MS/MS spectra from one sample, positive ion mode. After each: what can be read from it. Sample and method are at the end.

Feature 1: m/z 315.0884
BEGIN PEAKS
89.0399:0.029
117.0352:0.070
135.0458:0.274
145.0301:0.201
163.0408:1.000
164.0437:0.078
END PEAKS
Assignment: Likely formula C17H14O6 ([M+H]+, ion C17H15O6+). tR 5.0 min.
Candidates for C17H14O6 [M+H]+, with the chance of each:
3,4-Dihydroxycinnamoyl-(Z)-2-(3,4-dihydroxyphenyl)ethenol, O=C(C=Cc1ccc(O)c(O)c1)OC=Cc1ccc(O)c(O)c1 0.27
O=C(C=Cc1ccc(O)c(O)c1)Cc1ccc(O)cc1C(=O)O 0.06
O=C(C=Cc1ccc(O)c(O)c1)OC=Cc1cc(O)cc(O)c1 0.04
not listed 0.63
Assigned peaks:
163.0408 = C9H7O3+ loss of C8H8O3
145.0301 = C9H5O2+ loss of C8H10O4
135.0458 = C8H7O2+ loss of C9H8O4
117.0352 = C8H5O+ loss of C9H10O5

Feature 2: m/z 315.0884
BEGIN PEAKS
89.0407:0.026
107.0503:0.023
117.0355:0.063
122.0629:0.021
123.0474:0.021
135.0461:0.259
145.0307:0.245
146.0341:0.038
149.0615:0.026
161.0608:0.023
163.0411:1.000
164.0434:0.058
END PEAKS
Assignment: Likely formula C17H14O6 ([M+H]+, ion C17H15O6+). tR 4.9 min.
Candidates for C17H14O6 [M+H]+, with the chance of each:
3,4-Dihydroxycinnamoyl-(Z)-2-(3,4-dihydroxyphenyl)ethenol, O=C(C=Cc1ccc(O)c(O)c1)OC=Cc1ccc(O)c(O)c1 0.27
O=C(C=Cc1ccc(O)c(O)c1)Cc1ccc(O)cc1C(=O)O 0.06
O=C(C=Cc1ccc(O)c(O)c1)OC=Cc1cc(O)cc(O)c1 0.04
not listed 0.63
Assigned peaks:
163.0411 = C9H7O3+ loss of C8H8O3
145.0307 = C9H5O2+ loss of C8H10O4
135.0461 = C8H7O2+ loss of C9H8O4
117.0355 = C8H5O+ loss of C9H10O5

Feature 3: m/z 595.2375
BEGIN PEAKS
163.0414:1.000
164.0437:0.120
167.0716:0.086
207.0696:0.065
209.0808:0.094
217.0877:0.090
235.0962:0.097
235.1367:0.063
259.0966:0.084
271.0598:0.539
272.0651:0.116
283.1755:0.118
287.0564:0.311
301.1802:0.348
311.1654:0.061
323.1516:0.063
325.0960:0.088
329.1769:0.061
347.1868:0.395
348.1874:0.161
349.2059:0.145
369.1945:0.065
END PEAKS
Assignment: Tentative formulas, best first: C24H39N2O15+ (score 0.21, explains 100%). tR 4.7 min.

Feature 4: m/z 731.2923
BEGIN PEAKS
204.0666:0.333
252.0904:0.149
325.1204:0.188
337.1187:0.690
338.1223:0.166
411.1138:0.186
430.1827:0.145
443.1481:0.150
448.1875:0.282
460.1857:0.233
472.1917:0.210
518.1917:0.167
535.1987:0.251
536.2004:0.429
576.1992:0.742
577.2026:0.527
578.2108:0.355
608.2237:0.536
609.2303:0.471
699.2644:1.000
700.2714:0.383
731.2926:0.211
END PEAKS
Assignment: Mass differences fit CH4O to 699.2644. Tentative formulas, best first: C39H43N2O12+ (score 0.10, explains 100%). tR 5.3 min.

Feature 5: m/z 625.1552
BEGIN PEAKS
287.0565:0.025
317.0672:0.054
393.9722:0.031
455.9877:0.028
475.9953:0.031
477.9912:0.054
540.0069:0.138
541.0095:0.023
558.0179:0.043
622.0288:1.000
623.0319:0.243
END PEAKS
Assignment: Tentative composition C31H29O14+. A better scan would help confirm this. Some main peaks are unassigned, so the spectrum may be mixed. tR 4.6 min.

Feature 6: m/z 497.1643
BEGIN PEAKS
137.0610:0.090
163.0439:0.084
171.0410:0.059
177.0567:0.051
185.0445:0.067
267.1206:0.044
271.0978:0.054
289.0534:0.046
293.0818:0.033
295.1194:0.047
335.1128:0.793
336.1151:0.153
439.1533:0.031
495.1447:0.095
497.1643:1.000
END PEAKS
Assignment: Likely formula C21H30O12 ([M+Na]+, ion C21H30NaO12+). A better scan would help confirm this. tR 3.5 min.
Assigned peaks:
497.1643 = C21H30NaO12+ (precursor)
335.1128 = C15H20NaO7+ loss of C6H10O5
293.0818 = C18H13O4+
289.0534 = C9H14NaO9+
177.0567 = C10H9O3+
137.0610 = C8H9O2+

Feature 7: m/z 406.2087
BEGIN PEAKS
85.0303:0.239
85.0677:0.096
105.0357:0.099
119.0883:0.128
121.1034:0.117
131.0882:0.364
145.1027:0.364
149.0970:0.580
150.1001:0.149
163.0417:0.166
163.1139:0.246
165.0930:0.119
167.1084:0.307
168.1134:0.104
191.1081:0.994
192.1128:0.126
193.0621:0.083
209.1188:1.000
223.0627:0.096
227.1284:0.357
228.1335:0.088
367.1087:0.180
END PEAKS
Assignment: [M+NH4]+ of C18H28O9; probably 12:4+3O fatty acyl hexoside, O=C(O)CC1CCC(=O)C1CC=CCCOC1OC(CO)C(O)C(O)C1O or a near isomer. tR 3.2 min.
Candidates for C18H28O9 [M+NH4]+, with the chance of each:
12:4+3O fatty acyl hexoside, O=C(O)CC1CCC(=O)C1CC=CCCOC1OC(CO)C(O)C(O)C1O 0.11
CC=CC(CC1C(=O)CCC1CC(=O)O)OC1OC(CO)C(O)C(O)C1O 0.06
beta-Glucopyranosyl-11-hydroxyjasmonic acid, CC(C=CCC1C(=O)CCC1CC(=O)O)OC1OC(CO)C(O)C(O)C1O 0.04
O=C(O)CC1CCC(=O)C1CC=CCCOC1C(CO)OC(O)C(O)C1O 0.03
not listed 0.76
Assigned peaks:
227.1284 = C12H19O4+ loss of C6H13NO5
223.0627 = C11H11O5+ loss of C7H21NO4
209.1188 = C12H17O3+ loss of C6H15NO6
191.1081 = C12H15O2+
167.1084 = C10H15O2+
165.0930 = C10H13O2+
163.1139 = C11H15O+
163.0417 = C9H7O3+
149.0970 = C10H13O+
145.1027 = C11H13+
131.0882 = C10H11+
121.1034 = C9H13+
119.0883 = C9H11+
105.0357 = C7H5O+
85.0303 = C4H5O2+

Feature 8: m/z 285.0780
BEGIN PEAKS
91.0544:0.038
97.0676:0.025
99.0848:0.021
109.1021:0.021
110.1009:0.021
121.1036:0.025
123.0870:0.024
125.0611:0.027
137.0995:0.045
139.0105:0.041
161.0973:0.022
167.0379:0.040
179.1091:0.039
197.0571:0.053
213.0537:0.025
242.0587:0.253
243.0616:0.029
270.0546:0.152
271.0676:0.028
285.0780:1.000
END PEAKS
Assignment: Likely formula C16H12O5 ([M+H]+, ion C16H13O5+). tR 6.0 min.
Candidates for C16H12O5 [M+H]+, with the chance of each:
Genkwanin, COc1cc(O)c2c(=O)cc(-c3ccc(O)cc3)oc2c1 0.17
Acacetin, COc1ccc(-c2cc(=O)c3c(O)cc(O)cc3o2)cc1 0.06
6-hydroxy-2-(4-hydroxy-3-methoxyphenyl)-4H-chromen-4-one, COc1cc(-c2cc(=O)c3cc(O)ccc3o2)ccc1O 0.04
Echioidinin, COc1cc(O)c2c(=O)cc(-c3ccccc3O)oc2c1 0.04
not listed 0.69
Assigned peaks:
285.0780 = C16H13O5+ (precursor)
91.0544 = C7H7+ loss of C9H6O5

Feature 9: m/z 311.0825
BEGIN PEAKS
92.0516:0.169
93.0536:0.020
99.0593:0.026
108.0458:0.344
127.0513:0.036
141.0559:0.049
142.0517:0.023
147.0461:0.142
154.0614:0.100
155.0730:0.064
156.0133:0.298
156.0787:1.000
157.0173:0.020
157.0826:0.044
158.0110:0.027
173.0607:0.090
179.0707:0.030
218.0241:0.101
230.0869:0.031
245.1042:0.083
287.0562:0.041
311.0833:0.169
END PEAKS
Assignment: Likely Sulfadimethoxine, COc1cc(NS(=O)(=O)c2ccc(N)cc2)nc(OC)n1 (C12H14N4O4S, [M+H]+). Likely class: Benzene and substituted derivatives. tR 4.5 min.
Candidates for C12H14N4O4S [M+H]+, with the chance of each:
Sulfadimethoxine, COc1cc(NS(=O)(=O)c2ccc(N)cc2)nc(OC)n1 0.78
sulphamoprine, COc1cc(OC)nc(NS(=O)(=O)c2ccc(N)cc2)n1 0.09
Sulfadoxine, COc1ncnc(NS(=O)(=O)c2ccc(N)cc2)c1OC 0.05
not listed 0.08
Assigned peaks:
311.0833 = C12H15N4O4S+ (precursor)
245.1042 = C12H13N4O2+ loss of H2O2S
156.0787 = C6H10N3O2+ (piece *Nc1cc(OC)nc(OC)n1)
156.0133 = C6H6NO2S+ (piece *S(=O)(=O)c1ccc(N)cc1)
155.0730 = C8H11O3+ loss of C4H4N4OS
154.0614 = C6H8N3O2+ (piece *Nc1cc(OC)nc(OC)n1)
147.0461 = C9H7O2+ loss of C3H8N4O2S
141.0559 = C7H9O3+ loss of C5H6N4OS
108.0458 = C6H6NO+
92.0516 = C6H6N+ (piece *c1ccc(N)cc1)

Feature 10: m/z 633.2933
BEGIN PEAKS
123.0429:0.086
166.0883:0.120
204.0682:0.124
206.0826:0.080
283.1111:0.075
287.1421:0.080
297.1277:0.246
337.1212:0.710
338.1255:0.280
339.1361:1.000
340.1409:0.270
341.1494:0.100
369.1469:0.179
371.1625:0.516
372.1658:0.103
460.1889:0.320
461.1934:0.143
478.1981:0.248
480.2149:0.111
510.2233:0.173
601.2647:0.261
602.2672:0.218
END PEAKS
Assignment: Tentatively C=CC1=C(C)C(Cc2[nH]c(C3c4[nH]c(CC5NC(=O)C(C)=C5CCO)c(C)c4C(=O)C3C(=O)OC)c(CCC(=O)O)c2C)NC1=O (C34H40N4O8, [M+H]+). tR 4.8 min.
Candidates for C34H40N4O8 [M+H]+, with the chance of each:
C=CC1=C(C)C(Cc2[nH]c(C3c4[nH]c(CC5NC(=O)C(C)=C5CCO)c(C)c4C(=O)C3C(=O)OC)c(CCC(=O)O)c2C)NC1=O 0.65
not listed 0.35
Assigned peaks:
480.2149 = C26H30N3O6+ loss of C8H11NO2
478.1981 = C26H28N3O6+ loss of C8H13NO2
460.1889 = C26H26N3O5+ loss of C8H15NO3
287.1421 = C16H19N2O3+
283.1111 = C16H15N2O3+
206.0826 = C11H12NO3+
204.0682 = C11H10NO3+
166.0883 = C9H12NO2+

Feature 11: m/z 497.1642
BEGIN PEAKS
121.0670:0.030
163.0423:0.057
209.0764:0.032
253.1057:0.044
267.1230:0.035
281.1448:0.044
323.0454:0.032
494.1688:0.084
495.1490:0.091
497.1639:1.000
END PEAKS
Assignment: Ion formula C21H30NaO12+; adduct and structure open. A better scan would help confirm this. tR 3.3 min.

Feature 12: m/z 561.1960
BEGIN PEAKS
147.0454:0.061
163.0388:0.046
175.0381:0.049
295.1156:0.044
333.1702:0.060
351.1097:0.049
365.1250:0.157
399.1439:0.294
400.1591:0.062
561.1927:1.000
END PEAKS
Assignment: Mass differences fit C6H10O5 to 399.1439. Tentative formulas, best first: C26H34NaO12+ (score 0.27, explains 100%). tR 3.3 min.

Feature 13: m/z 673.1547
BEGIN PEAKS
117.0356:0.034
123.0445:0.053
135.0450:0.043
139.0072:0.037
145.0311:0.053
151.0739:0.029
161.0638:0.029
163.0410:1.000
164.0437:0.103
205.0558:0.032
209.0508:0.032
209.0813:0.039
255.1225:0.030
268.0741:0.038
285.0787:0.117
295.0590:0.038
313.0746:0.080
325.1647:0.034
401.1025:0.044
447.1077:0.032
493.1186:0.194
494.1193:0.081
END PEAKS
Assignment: Likely formula C35H28O14 ([M+H]+, ion C35H29O14+). tR 5.2 min.
Candidates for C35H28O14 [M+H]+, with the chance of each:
O=C(C=Cc1ccc(O)c(O)c1)OC(Cc1ccc(O)c2c1C(C(=O)OC=Cc1ccc(O)c(O)c1)C(c1ccc(O)c(O)c1)O2)C(=O)O (in silico) 0.11
not listed 0.89
Assigned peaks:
493.1186 = C26H21O10+ loss of C9H8O4
401.1025 = C24H17O6+
313.0746 = C17H13O6+
285.0787 = C16H13O5+
163.0410 = C9H7O3+
145.0311 = C9H5O2+
135.0450 = C8H7O2+

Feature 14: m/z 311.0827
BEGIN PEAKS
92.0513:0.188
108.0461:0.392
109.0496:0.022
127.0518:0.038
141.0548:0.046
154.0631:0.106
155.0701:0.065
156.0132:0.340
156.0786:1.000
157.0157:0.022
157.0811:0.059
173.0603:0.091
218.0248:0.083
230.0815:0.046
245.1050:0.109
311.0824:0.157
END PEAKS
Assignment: Likely Sulfadimethoxine, COc1cc(NS(=O)(=O)c2ccc(N)cc2)nc(OC)n1 (C12H14N4O4S, [M+H]+). tR 4.3 min.
Candidates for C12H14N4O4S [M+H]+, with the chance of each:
Sulfadimethoxine, COc1cc(NS(=O)(=O)c2ccc(N)cc2)nc(OC)n1 0.79
sulphamoprine, COc1cc(OC)nc(NS(=O)(=O)c2ccc(N)cc2)n1 0.09
Sulfadoxine, COc1ncnc(NS(=O)(=O)c2ccc(N)cc2)c1OC 0.05
not listed 0.07
Assigned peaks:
311.0824 = C12H15N4O4S+ (precursor)
245.1050 = C12H13N4O2+ loss of H2O2S
218.0248 = C6H8N3O4S+ (piece *S(=O)(=O)Nc1cc(OC)nc(OC)n1)
156.0786 = C6H10N3O2+ (piece *Nc1cc(OC)nc(OC)n1)
156.0132 = C6H6NO2S+ (piece *S(=O)(=O)c1ccc(N)cc1)
154.0631 = C6H8N3O2+ (piece *Nc1cc(OC)nc(OC)n1)
108.0461 = C6H6NO+
92.0513 = C6H6N+ (piece *c1ccc(N)cc1)

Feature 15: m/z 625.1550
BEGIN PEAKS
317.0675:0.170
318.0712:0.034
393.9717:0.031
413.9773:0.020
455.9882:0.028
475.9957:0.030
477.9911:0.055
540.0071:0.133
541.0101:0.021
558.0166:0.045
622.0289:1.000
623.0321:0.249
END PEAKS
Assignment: Ion formula C31H29O14+; adduct and structure open. A better scan would help confirm this. Some main peaks are unassigned, so the spectrum may be mixed. tR 4.5 min.

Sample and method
Source given for the study: food metagenome
Instrument: maXis
Method: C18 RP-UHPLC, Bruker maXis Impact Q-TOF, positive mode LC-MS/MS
Extract: ethanol
Material: food and beverage
Project: Global Foodomics dataset 3500
